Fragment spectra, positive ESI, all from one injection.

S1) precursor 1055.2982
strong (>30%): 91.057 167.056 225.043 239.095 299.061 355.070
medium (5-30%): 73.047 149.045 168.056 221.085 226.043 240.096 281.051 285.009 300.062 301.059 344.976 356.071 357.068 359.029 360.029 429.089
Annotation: Reads as siloxane background ion. (p = 0.95). RT = 6.4 min

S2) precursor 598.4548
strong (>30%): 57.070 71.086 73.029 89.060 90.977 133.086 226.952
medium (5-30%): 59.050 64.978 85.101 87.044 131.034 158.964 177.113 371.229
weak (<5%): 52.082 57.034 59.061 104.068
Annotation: Low-mass fragments fit 89.060 C4H9O2+, 87.044 C4H7O2+, 85.101 C6H13+, 73.029 C3H5O2+, 71.086 C5H11+, 59.050 C3H7O+, 57.070 C4H9+. Possible markers: 89.060 (polyethylene glycol unit). No confident formula. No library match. RT = 6.1 min

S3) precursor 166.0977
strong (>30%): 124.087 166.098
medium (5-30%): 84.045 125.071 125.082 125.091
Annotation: Likely formula C8H11N3O ([M+H]+, ion C8H12N3O+). (p = 0.89). RT = 6.9 min.
Annotated peaks: 84.045: C4H6NO+; 124.087: C6H10N3+; 125.071: C6H9N2O+; 166.098: C8H12N3O+ (precursor)
Ranked candidates for C8H11N3O [M+H]+: N-(2,5-dimethylpyrimidin-4-yl)acetamide, CC(=O)Nc1nc(C)ncc1C (in silico), p=0.09; CC(=O)Nc1cnc(C)nc1C (in silico), p=0.04; CC(=O)Nc1nc(C)cnc1C (in silico), p=0.04; not listed, p=0.83

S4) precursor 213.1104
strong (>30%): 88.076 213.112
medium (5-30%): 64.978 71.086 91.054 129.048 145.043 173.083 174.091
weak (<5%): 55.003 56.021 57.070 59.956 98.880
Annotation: Low-mass fragments fit 91.054 C7H7+, 88.076 C4H10NO+, 71.086 C5H11+, 57.070 C4H9+. Possible markers: 91.054 (benzyl or tropylium). No confident formula. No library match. RT = 7.1 min

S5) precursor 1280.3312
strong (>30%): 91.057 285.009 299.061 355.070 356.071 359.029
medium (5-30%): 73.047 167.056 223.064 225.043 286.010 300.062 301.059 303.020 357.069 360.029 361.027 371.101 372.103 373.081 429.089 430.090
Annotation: Reads as siloxane background ion. (p = 0.95). RT = 7.1 min

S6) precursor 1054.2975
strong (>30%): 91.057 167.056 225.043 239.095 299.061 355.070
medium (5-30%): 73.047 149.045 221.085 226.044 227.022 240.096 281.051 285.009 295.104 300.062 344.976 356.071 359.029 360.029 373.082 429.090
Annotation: Reads as siloxane background ion. (p = 0.95). RT = 6.0 min

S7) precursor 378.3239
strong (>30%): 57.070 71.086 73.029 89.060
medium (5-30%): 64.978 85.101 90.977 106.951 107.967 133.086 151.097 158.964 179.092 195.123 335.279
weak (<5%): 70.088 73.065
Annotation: Low-mass fragments fit 89.060 C4H9O2+, 85.101 C6H13+, 73.029 C3H5O2+, 71.086 C5H11+, 57.070 C4H9+. Possible markers: 89.060 (polyethylene glycol unit). Candidate ion formulas, none certain: C20H44NO5+, score 0.27. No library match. RT = 6.4 min

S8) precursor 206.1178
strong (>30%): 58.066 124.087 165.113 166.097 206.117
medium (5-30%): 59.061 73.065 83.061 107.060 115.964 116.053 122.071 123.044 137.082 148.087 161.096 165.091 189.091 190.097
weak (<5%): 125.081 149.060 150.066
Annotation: Ion formula probably C12H16NO2+. This spectrum alone may not be enough to confirm it. RT = 7.1 min

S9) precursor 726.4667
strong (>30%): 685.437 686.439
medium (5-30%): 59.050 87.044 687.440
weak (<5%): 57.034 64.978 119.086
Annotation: Low-mass fragments fit 87.044 C4H7O2+, 59.050 C3H7O+. No confident formula. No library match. RT = 7.0 min

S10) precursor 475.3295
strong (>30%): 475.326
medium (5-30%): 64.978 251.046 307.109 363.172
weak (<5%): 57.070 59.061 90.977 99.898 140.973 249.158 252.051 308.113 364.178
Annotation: Low-mass fragments fit 59.061 C2H7N2+, 57.070 C4H9+. No confident formula. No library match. RT = 6.8 min

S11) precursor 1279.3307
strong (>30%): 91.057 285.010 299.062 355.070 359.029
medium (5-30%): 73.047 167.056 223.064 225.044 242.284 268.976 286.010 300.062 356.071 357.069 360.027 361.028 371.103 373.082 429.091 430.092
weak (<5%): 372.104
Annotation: Reads as siloxane background ion. (p = 0.95). RT = 6.2 min

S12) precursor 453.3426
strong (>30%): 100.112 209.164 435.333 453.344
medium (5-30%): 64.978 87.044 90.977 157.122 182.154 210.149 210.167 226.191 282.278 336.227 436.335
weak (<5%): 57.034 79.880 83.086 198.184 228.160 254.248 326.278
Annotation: Ion formula probably C24H45N4O4+. (p = 0.78). RT = 6.1 min.
Annotated peaks: 57.034: C3H5O+; 83.086: C6H11+; 87.044: C4H7O2+; 100.112: C6H14N+; 157.122: C9H17O2+; 182.154: C11H20NO+; 209.164: C12H21N2O+; 210.149: C12H20NO2+; 226.191: C12H24N3O+; 228.160: C12H22NO3+; 254.248: C16H32NO+; 336.227: C18H30N3O3+; 435.333: C24H43N4O3+; 453.344: C24H45N4O4+ (precursor)

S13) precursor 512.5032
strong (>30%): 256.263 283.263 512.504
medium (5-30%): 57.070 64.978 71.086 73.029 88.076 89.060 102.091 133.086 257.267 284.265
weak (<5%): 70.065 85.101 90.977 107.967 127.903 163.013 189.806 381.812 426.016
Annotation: Composition C32H66NO3+; not identified further. A better scan would help confirm this. (p = 0.96). RT = 6.0 min.
Annotated peaks: 57.070: C4H9+; 71.086: C5H11+; 73.029: C3H5O2+; 85.101: C6H13+; 88.076: C4H10NO+; 102.091: C5H12NO+; 256.263: C16H34NO+; 283.263: C18H35O2+; 512.504: C32H66NO3+ (precursor)

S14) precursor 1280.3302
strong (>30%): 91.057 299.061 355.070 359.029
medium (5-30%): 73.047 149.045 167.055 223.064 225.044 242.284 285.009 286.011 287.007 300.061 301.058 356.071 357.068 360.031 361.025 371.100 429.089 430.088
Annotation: Reads as siloxane background ion. (p = 0.95). RT = 6.6 min

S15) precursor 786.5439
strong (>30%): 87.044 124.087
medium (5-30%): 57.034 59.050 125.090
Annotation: Low-mass fragments fit 87.044 C4H7O2+, 59.050 C3H7O+, 57.034 C3H5O+. No confident formula. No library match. RT = 7.0 min

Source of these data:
Instrument: Q Exactive
Method: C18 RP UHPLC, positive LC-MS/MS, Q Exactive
Run type: blank
Data set: Kulomo-related molecule 94NPD1
Accession: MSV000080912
